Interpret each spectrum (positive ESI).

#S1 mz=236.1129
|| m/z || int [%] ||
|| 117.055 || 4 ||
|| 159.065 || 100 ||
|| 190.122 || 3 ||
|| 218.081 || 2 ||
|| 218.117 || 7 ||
Unknown. Elutes at 78 s.

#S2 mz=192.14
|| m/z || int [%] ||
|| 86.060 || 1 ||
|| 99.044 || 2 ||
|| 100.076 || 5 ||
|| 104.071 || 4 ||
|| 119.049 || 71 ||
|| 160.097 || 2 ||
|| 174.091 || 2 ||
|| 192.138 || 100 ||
Small ions: 100.076 C5H10NO+. Elutes at 62 s.

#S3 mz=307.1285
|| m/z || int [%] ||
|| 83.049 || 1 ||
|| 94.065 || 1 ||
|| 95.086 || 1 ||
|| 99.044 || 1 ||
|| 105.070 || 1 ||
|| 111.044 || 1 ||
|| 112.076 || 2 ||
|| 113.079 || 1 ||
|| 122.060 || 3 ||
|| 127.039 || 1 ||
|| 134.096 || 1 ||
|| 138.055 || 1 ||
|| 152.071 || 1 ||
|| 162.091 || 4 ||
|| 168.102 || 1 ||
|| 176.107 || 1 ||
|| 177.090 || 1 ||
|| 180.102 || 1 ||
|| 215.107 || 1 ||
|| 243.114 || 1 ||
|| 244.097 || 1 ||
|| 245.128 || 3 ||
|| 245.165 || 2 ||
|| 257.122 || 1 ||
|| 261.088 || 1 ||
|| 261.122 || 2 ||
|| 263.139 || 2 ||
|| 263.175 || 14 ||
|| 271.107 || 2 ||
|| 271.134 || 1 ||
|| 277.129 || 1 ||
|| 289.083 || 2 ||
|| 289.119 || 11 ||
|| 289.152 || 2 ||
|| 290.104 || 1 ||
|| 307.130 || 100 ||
Small ions: 152.071 C8H10NO2+, 138.055 C7H8NO2+, 122.060 C7H8NO+, 112.076 C6H10NO+, 99.044 C5H7O2+. Elutes at 74 s.

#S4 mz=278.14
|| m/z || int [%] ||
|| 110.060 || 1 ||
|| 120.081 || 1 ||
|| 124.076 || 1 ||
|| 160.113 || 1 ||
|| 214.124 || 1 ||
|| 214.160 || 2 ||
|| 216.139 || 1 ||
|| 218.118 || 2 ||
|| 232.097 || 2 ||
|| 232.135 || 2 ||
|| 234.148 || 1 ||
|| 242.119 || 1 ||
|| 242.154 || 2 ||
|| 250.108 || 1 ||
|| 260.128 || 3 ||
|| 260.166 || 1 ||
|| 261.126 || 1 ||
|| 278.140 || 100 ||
Small ions: 160.113 C11H14N+, 124.076 C7H10NO+, 120.081 C8H10N+, 110.060 C6H8NO+. Commonly read as 120.081 (phenylalanine immonium), though other structures fit. Elutes at 75 s.

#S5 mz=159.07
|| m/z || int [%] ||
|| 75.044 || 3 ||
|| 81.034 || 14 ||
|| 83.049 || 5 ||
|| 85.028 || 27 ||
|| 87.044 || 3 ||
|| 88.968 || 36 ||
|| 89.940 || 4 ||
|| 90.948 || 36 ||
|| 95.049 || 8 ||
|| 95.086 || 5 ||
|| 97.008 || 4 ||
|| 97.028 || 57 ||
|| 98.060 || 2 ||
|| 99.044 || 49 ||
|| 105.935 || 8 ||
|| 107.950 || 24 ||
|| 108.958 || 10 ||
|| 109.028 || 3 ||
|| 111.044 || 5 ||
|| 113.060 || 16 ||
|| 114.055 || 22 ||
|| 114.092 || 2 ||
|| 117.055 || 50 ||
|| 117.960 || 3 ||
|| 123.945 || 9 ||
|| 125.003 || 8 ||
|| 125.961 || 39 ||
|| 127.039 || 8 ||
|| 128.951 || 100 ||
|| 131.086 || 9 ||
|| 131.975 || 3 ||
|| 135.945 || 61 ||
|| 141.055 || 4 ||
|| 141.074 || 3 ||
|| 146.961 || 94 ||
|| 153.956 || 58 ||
Reads as inorganic or metal-containing ion. A better scan would help confirm this. (p = 0.78). Elutes at 78 s.

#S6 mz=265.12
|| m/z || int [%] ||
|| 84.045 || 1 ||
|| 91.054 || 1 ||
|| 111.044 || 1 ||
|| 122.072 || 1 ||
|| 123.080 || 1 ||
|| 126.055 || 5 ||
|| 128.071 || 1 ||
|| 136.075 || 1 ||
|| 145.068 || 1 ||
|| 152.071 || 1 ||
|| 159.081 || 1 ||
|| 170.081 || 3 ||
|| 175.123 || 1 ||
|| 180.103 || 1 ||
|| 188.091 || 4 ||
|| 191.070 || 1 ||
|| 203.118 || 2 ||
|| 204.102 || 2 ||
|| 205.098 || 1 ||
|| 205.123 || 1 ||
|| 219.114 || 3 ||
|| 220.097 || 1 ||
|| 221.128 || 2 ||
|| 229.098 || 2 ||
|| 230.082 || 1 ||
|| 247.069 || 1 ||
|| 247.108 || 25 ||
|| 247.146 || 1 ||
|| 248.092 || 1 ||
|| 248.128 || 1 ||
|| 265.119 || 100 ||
Small ions: 170.081 C8H12NO3+, 128.071 C6H10NO2+, 126.055 C6H8NO2+. Elutes at 77 s.

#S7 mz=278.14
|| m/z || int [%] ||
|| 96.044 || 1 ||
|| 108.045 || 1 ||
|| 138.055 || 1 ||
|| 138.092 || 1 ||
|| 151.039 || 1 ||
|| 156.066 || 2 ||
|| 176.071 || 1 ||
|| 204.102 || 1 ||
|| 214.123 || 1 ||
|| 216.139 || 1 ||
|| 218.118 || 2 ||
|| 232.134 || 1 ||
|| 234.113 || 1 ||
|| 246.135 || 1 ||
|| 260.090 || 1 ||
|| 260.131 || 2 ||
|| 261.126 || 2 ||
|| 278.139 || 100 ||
Small ions: 156.066 C7H10NO3+, 138.092 C8H12NO+, 138.055 C7H8NO2+, 108.045 C6H6NO+. Elutes at 62 s.

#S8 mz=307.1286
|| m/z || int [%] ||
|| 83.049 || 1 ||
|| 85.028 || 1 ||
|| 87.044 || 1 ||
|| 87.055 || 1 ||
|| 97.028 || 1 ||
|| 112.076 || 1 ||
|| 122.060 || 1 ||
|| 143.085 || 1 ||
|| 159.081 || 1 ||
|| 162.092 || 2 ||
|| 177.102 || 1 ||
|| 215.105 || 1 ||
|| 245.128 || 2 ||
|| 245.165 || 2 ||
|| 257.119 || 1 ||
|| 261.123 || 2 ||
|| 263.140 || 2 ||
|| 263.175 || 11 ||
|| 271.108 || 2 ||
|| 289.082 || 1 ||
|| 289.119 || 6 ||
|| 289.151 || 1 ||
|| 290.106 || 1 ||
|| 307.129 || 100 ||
Small ions: 122.060 C7H8NO+, 112.076 C6H10NO+, 97.028 C5H5O2+, 87.055 C3H7N2O+, 85.028 C4H5O2+. Elutes at 67 s.

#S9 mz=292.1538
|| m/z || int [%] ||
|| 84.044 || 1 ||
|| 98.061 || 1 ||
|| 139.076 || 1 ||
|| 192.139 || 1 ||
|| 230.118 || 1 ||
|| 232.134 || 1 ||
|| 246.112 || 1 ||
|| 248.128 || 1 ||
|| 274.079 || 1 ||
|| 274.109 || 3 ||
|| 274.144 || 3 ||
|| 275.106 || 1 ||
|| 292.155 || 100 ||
Small ions: 139.076 C8H11O2+, 98.061 C5H8NO+, 84.044 C4H6NO+. Commonly read as 84.044 (glutamate or glutamine fragment), though other structures fit. Elutes at 78 s.

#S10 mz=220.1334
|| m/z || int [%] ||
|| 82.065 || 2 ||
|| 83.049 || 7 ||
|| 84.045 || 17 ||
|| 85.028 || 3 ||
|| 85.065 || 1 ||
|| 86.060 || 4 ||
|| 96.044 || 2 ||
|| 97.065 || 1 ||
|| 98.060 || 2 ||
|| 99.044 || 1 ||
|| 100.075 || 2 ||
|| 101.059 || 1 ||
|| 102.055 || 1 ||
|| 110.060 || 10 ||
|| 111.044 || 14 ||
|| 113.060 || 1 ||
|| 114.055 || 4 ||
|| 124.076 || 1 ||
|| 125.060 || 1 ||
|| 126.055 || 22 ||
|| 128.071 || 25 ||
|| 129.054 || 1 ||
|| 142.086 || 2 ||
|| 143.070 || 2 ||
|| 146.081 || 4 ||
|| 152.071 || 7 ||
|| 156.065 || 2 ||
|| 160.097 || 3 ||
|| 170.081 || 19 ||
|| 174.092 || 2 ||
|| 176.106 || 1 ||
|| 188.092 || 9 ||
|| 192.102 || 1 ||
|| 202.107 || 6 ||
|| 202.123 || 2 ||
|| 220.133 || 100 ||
Small ions: 152.071 C8H10NO2+, 142.086 C7H12NO2+, 128.071 C6H10NO2+, 126.055 C6H8NO2+, 114.055 C5H8NO2+, 111.044 C6H7O2+, 110.060 C6H8NO+, 100.075 C5H10NO+, 96.044 C5H6NO+, 86.060 C4H8NO+, 85.028 C4H5O2+, 84.045 C4H6NO+, 83.049 C5H7O+, 82.065 C5H8N+. Commonly read as 84.045 (glutamate or glutamine fragment), though other structures fit. Elutes at 64 s.

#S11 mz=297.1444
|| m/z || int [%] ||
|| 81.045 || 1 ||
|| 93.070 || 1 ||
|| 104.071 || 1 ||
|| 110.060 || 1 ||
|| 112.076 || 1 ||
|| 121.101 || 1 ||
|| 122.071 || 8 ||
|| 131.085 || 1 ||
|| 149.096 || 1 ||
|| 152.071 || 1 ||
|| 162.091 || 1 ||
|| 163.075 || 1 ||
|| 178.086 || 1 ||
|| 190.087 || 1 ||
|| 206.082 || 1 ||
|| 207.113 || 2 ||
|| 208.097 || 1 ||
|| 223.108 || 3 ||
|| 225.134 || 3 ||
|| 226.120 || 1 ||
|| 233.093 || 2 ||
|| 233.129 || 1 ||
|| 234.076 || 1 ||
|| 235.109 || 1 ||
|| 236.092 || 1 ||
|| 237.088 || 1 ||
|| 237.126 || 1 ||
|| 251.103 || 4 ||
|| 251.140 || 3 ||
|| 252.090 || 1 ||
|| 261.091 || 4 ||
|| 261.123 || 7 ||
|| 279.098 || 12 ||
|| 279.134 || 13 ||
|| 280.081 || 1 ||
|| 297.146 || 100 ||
Small ions: 152.071 C8H10NO2+, 131.085 C10H11+, 122.071 C6H8N3+, 121.101 C9H13+, 112.076 C6H10NO+, 110.060 C6H8NO+, 104.071 C4H10NO2+, 93.070 C7H9+, 81.045 C4H5N2+. Elutes at 70 s.

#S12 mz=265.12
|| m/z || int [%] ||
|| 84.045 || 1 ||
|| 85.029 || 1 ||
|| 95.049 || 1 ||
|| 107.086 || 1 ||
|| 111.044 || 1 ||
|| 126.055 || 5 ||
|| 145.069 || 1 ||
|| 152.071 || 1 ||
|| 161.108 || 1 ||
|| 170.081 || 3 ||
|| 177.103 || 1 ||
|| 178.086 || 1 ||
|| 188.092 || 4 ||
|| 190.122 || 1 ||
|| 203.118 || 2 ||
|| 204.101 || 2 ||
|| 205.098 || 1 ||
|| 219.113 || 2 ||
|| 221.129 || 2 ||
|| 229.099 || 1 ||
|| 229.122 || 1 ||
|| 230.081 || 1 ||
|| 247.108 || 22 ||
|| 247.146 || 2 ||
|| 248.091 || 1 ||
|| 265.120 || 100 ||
Small ions: 170.081 C8H12NO3+, 152.071 C8H10NO2+, 126.055 C6H8NO2+, 84.045 C4H6NO+. Elutes at 72 s.

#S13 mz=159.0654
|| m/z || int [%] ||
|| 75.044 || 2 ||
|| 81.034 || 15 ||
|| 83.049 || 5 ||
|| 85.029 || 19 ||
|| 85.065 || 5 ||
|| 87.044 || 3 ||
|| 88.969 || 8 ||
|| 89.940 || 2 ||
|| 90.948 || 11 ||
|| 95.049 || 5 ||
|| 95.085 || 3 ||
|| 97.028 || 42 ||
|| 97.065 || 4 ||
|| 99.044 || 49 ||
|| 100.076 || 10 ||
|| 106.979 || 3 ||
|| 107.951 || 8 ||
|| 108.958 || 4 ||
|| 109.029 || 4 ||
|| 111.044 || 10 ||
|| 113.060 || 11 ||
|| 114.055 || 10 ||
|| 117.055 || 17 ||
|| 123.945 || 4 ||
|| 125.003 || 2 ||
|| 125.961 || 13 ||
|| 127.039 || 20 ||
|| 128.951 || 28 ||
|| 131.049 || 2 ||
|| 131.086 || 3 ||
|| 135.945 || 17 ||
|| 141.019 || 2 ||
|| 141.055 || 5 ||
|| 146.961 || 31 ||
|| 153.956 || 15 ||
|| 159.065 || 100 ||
Small ions: 141.055 C7H9O3+, 127.039 C6H7O3+, 117.055 C5H9O3+, 114.055 C5H8NO2+, 113.060 C6H9O2+, 111.044 C6H7O2+, 99.044 C5H7O2+, 97.065 C6H9O+, 97.028 C5H5O2+, 95.049 C6H7O+, 87.044 C4H7O2+, 85.065 C5H9O+, 85.029 C4H5O2+, 83.049 C5H7O+, 81.034 C5H5O+. Elutes at 61 s.

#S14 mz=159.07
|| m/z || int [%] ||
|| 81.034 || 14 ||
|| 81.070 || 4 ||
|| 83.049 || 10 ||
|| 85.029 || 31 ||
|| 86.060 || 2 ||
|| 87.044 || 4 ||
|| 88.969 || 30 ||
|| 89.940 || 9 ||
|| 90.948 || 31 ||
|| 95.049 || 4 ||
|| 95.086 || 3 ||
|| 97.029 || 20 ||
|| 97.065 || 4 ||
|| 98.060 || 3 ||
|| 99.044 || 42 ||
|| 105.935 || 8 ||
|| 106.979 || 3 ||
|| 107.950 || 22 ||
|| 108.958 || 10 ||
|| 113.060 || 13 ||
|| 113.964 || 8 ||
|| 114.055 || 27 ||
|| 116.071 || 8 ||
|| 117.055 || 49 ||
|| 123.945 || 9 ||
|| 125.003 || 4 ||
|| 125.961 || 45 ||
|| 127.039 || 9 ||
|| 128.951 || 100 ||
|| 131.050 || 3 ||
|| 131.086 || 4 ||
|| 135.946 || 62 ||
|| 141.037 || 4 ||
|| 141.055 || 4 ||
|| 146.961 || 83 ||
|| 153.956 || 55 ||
Reads as inorganic or metal-containing ion. A better scan would help confirm this. (p = 0.78). Elutes at 72 s.

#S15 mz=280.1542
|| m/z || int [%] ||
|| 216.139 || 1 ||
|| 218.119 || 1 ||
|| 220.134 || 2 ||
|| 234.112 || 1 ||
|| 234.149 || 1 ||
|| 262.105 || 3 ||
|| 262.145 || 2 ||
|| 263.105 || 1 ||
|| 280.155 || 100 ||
Not annotated. Elutes at 75 s.

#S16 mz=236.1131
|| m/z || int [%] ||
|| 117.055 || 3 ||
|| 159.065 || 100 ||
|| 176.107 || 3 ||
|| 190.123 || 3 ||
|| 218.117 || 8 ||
Small ions: 159.065 C7H11O4+. Elutes at 72 s.

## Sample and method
Source given for the study: environmental samples
Mass spectrometer: Q Exactive
Study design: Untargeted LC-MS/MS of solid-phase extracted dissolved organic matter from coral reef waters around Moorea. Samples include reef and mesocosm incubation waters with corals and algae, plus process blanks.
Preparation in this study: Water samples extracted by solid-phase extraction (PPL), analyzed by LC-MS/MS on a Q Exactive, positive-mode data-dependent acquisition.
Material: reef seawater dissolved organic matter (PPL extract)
Setting: coral reef, Moorea
Extract: solid-phase extraction (PPL)
Study: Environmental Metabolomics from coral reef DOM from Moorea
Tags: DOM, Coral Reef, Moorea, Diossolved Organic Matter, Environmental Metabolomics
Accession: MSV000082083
